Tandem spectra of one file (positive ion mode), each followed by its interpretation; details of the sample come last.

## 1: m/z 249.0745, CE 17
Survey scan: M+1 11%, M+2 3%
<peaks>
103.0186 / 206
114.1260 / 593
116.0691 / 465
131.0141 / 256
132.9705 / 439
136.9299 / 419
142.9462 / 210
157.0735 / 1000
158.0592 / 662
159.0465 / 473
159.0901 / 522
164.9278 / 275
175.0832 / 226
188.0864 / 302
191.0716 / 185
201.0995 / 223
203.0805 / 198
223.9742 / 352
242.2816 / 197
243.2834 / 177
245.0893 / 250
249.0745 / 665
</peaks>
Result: Precursor loses C6H10O4 to 103.0186. By mass alone: 116.0691 C5H10NO2+. Eluted at 639 s.

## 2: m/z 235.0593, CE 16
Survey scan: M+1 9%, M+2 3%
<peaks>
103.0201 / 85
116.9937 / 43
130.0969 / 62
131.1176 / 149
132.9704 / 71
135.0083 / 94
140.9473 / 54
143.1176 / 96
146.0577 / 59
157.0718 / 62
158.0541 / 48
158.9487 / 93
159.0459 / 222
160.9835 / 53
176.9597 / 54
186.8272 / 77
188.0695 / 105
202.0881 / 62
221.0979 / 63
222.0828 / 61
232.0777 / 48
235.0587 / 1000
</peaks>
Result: Unassigned. Eluted at 637 s.

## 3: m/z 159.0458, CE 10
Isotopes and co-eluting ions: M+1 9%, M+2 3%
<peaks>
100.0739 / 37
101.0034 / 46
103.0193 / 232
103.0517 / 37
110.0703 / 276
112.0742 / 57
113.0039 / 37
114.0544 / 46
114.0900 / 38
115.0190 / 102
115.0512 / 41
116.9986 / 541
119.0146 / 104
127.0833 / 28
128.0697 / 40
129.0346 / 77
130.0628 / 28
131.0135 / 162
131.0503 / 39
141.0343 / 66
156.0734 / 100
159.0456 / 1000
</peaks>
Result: Best ion formula, uncertain: C7H11O2S+. May be an in-source fragment. Eluted at 638 s.

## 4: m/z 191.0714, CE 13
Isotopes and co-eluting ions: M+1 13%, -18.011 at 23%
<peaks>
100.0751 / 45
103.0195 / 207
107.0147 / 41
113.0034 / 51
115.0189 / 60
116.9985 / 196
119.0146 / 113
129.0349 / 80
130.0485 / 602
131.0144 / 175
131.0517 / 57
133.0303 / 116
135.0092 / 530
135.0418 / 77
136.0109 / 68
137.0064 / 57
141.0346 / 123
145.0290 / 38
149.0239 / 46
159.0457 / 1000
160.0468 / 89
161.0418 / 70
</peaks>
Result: Probably not a sample metabolite as such: iron adduct ion, FeC7H19O2+. Eluted at 642 s.

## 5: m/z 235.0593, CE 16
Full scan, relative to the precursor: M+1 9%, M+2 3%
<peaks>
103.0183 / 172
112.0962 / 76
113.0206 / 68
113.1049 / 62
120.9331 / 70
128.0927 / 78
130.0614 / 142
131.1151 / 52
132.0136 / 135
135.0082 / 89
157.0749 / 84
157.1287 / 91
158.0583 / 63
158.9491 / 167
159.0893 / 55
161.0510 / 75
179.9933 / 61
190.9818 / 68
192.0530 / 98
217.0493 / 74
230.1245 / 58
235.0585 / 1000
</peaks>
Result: Precursor loses H2O to 217.0493, HNCO to 192.0530, C5H8O4 to 103.0183. By mass alone: 157.0749 C10H9N2+. Eluted at 645 s.

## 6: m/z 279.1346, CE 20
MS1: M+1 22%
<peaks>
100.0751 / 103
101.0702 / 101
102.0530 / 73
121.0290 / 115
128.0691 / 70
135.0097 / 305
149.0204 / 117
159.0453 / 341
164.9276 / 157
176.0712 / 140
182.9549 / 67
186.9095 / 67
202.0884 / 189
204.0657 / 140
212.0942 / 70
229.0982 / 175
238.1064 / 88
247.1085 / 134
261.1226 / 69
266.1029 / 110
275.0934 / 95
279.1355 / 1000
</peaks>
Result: Precursor loses CH4O to 247.1085. By mass alone: 101.0702 C4H9N2O+, 100.0751 C5H10NO+. Eluted at 642 s.

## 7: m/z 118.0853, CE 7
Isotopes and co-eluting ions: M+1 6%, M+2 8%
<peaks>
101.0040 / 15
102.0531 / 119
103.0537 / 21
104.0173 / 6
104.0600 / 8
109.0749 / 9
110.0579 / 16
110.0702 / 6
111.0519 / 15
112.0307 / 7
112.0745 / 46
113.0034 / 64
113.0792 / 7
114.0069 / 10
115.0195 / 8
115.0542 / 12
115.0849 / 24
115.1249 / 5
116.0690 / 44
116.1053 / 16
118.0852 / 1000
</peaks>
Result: Ion formula C5H12NO2+; adduct and structure open. Eluted at 641 s.

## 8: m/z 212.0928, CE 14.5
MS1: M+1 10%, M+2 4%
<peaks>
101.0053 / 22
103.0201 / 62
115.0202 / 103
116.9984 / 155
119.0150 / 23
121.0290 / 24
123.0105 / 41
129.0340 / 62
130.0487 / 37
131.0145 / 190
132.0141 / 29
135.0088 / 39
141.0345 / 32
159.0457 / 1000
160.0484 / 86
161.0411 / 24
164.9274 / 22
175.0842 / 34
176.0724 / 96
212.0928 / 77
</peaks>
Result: Candidate ion formulas, none certain: C7H18NO4S+ (57% of fragment height). Eluted at 638 s.

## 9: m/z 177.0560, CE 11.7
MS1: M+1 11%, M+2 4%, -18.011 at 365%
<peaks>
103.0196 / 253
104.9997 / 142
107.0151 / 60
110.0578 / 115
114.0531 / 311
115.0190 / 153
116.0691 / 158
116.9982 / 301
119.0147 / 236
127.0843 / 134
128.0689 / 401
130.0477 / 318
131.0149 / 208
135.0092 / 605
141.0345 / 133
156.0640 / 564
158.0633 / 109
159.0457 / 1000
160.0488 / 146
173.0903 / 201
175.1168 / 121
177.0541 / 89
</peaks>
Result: Probably not a sample metabolite as such: iron adduct ion, FeC6H17O2+. This scan alone may not settle the call. Eluted at 638 s.

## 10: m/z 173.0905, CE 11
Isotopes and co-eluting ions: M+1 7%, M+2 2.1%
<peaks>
103.0190 / 163
104.9993 / 76
110.0585 / 188 <C6H8NO+>
112.0744 / 194 <C6H10NO+>
114.0533 / 812 <C5H8NO2+>
115.0208 / 76
116.0689 / 91 <C5H10NO2+>
116.9983 / 254
127.0854 / 300 <C6H11N2O+>
128.0686 / 649 <C6H10NO2+>
129.0708 / 93
130.0465 / 104
131.0140 / 113
135.0088 / 417
136.0097 / 84
147.0449 / 91
156.0638 / 1000 <C7H10NO3+>
157.0665 / 135
158.0598 / 76
159.0455 / 801
160.0479 / 83
173.0903 / 576 <precursor>
</peaks>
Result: Best ion formula, uncertain: C7H13N2O3+. This spectrum alone may not be enough to confirm it. Eluted at 645 s.
Possible structures for C7H12N2O3 [M+H]+ (probability): 4-amino-4-oxo-2-(prop-2-enylamino)butanoic acid, C=CCNC(CC(N)=O)C(=O)O (7%); Glycyl-L-proline, NCC(=O)N1CCCC1C(=O)O (3%); not listed (90%)

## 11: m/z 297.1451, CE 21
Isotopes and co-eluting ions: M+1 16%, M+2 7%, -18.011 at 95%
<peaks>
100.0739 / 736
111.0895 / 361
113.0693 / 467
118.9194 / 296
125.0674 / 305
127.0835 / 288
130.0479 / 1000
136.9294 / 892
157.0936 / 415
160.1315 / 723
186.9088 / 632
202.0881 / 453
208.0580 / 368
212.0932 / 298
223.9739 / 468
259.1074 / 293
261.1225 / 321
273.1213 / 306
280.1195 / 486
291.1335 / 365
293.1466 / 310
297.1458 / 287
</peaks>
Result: Precursor loses NH3 to 280.1195. By mass alone: 113.0693 C5H9N2O+. Eluted at 643 s.

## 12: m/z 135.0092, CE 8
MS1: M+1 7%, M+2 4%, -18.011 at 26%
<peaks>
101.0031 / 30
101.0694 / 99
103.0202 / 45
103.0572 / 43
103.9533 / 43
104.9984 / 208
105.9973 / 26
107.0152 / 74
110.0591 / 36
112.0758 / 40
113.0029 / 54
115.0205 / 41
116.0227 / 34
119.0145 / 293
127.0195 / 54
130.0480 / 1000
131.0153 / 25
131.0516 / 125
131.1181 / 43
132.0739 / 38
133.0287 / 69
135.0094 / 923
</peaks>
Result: Precursor loses CH2O to 104.9984. Eluted at 638 s.

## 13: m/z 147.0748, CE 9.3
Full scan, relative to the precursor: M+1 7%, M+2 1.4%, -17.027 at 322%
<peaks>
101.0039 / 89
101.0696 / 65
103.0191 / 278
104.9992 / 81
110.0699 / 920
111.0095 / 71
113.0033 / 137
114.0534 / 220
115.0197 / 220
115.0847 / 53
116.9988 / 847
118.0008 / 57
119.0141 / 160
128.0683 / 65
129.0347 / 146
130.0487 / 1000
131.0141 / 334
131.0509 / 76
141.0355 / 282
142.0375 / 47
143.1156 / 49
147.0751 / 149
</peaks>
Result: Best ion formula, uncertain: C5H11N2O3+. This ion alone may not settle the call. Some main peaks are unassigned, so the spectrum may be mixed. Eluted at 641 s.

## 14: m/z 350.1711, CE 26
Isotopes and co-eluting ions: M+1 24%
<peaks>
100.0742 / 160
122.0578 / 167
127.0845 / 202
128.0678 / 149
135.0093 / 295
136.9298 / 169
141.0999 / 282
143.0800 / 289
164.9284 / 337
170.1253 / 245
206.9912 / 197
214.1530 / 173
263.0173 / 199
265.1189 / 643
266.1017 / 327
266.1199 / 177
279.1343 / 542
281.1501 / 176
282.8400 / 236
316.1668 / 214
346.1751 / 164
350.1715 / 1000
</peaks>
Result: By mass alone: 143.0800 C6H11N2O2+. Eluted at 636 s.

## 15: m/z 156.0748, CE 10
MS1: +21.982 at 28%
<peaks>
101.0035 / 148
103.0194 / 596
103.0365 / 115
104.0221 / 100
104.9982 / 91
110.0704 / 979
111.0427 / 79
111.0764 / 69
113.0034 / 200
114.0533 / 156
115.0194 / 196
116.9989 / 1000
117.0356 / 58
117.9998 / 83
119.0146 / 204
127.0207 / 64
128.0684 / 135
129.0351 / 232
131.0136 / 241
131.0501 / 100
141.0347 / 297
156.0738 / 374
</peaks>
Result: [M+H]+ of C6H9N3O2, probably histidine, NC(Cc1c[nH]cn1)C(=O)O. Some main peaks are unassigned, so the spectrum may be mixed. Eluted at 641 s.

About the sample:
Organism: Homo sapiens
Mass spectrometer: Agilent 6550 QTOF
Method: HILIC positive mode
Material: follicular fluid
Clinical group: unexplained infertility
Sample: fertility status: UI; sample source: Follicular fluid
Data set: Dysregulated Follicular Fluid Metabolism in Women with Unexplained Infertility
